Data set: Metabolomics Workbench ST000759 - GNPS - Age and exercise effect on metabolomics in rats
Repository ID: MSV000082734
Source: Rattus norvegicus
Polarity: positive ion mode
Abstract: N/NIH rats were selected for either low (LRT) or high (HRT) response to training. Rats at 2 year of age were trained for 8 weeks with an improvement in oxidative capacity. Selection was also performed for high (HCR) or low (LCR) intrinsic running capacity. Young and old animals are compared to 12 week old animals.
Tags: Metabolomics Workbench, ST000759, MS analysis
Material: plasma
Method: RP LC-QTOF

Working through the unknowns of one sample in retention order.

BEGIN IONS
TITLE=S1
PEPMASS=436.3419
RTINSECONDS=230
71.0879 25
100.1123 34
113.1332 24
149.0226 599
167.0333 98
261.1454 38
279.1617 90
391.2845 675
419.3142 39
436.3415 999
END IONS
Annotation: Ion formula probably C26H46NO4+. This spectrum alone may not be enough to confirm it.

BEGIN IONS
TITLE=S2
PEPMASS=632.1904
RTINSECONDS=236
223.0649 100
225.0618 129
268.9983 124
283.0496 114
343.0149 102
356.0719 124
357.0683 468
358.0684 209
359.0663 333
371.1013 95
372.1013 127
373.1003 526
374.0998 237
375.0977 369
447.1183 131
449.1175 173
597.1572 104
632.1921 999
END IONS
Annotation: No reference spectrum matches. No confident formula. Losses from the precursor: H2O + NH3 to 597.1572.

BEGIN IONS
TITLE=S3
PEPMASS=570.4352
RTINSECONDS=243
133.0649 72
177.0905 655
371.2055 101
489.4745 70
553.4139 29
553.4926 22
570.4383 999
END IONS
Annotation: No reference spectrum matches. Formula candidates: C32H60NO7+ (score 0.41, explains 58%).

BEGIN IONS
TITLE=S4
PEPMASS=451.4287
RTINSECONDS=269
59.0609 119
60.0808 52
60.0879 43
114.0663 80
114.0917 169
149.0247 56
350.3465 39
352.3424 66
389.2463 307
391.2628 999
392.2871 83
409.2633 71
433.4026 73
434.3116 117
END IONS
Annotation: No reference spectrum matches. No confident formula. Small ions: 60.0808 C3H10N+, 59.0609 C2H7N2+.

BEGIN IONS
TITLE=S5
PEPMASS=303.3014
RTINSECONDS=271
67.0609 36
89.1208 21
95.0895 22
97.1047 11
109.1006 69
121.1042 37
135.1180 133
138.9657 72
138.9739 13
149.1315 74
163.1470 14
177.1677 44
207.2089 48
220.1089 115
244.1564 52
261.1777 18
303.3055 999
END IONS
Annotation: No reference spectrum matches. No confident formula.

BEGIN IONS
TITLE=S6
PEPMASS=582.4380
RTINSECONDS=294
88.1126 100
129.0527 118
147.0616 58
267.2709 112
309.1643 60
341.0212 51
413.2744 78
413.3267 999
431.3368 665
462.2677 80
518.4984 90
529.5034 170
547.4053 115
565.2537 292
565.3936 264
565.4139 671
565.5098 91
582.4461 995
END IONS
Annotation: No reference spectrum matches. No confident formula. Losses from the precursor: NH3 to 565.4139, H2O + NH3 to 547.4053. Small ions: 88.1126 C5H14N+.

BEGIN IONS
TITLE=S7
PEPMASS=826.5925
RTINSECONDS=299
184.0738 174 C5H15NO4P+
549.4865 770 C35H65O4+
808.5812 603
809.5140 94
826.5933 999 C46H85NO9P+ precursor
END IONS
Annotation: Likely formula C46H84NO9P ([M+H]+, ion C46H85NO9P+). Estimated probability 0.71.

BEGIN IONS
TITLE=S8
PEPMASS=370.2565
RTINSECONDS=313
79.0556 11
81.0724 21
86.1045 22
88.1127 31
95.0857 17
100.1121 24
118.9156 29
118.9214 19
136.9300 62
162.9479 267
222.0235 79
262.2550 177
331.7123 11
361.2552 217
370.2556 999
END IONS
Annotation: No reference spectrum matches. No confident formula. Small ions: 100.1121 C6H14N+, 95.0857 C7H11+, 88.1127 C5H14N+.
